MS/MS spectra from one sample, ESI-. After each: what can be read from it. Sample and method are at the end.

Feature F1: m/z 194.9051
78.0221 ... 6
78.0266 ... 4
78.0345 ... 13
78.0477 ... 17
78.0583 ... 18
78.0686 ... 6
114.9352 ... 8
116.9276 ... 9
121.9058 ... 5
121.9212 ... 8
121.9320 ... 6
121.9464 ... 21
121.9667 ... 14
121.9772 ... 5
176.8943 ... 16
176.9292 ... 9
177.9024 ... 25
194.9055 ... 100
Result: Likely inorganic or metal-containing ion. (p = 0.65). Elutes at 17.8 min.

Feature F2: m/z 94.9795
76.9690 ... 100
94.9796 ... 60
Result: Likely inorganic or metal-containing ion. (p = 0.80). Elutes at 17.9 min.

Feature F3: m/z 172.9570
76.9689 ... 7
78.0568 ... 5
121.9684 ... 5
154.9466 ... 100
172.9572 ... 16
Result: Likely inorganic or metal-containing ion. (p = 0.80). Elutes at 18.4 min.

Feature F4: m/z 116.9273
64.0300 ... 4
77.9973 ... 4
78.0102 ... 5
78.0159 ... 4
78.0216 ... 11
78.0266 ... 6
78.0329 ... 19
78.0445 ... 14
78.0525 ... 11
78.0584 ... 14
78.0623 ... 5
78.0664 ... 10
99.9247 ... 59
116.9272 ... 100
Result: Likely inorganic or metal-containing ion. This scan alone may not settle the call. (p = 0.78). Elutes at 18.9 min.

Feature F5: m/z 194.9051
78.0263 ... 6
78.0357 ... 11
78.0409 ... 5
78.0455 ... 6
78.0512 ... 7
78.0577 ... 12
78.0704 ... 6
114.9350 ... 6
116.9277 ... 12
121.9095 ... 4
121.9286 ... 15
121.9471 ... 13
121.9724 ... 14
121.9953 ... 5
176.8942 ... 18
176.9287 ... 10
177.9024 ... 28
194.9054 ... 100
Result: Likely inorganic or metal-containing ion. (p = 0.80). Elutes at 19.0 min.

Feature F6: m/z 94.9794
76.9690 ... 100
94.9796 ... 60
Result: Likely inorganic or metal-containing ion. (p = 0.80). Elutes at 19.2 min.

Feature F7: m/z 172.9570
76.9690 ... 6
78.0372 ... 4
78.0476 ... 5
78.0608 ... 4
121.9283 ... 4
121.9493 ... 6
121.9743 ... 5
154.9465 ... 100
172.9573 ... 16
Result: Likely inorganic or metal-containing ion. (p = 0.80). Elutes at 19.6 min.

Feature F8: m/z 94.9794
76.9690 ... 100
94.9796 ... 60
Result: Likely inorganic or metal-containing ion. (p = 0.80). Elutes at 20.5 min.

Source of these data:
Organism or sample type: Mus musculus
Mass spectrometer: Thermo Q Exactive HF hybrid Orbitrap
Study design: Mouse pancreatic cancer cells were treated with the glutamine antagonist DON, its pro-drug DRP-104, or vehicle to study effects on cellular metabolism. The design compares treated and vehicle cells by untargeted HILIC LC-MS metabolomics.
Material: cultured cells
Treatment: vehicle (control)
Sample: chromatography: HILIC; SeQuant ZIC- pHILIC (150 x 2.1mm, 5um); vehicle: Vehicle
Title: Targeting Pancreatic Cancer Metabolic Dependencies through Glutamine Antagonism.
Repository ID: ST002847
